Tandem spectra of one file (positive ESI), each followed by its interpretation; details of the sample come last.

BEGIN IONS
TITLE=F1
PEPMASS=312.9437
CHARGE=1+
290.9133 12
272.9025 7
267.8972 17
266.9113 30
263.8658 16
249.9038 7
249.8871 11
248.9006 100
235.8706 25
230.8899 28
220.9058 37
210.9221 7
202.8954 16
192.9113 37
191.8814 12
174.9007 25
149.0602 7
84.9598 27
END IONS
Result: Reads as inorganic or metal-containing ion. Elutes at 8.4 min.

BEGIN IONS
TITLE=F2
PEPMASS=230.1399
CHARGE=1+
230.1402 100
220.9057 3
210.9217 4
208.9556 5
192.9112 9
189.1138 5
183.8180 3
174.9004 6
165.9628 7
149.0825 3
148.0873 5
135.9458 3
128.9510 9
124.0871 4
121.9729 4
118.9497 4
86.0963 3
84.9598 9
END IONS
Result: Ion formula C12H16N5+; adduct and structure open. This scan alone may not settle the call. Elutes at 8.4 min.

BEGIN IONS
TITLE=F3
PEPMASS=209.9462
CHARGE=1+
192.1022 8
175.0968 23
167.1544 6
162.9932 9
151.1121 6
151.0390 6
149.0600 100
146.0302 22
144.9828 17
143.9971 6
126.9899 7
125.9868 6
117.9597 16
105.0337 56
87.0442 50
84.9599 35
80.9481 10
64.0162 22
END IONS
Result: Reads as inorganic or metal-containing ion. This scan alone may not settle the call. Elutes at 8.5 min.

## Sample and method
Organism: Homo sapiens
Instrument: Q Exactive
Study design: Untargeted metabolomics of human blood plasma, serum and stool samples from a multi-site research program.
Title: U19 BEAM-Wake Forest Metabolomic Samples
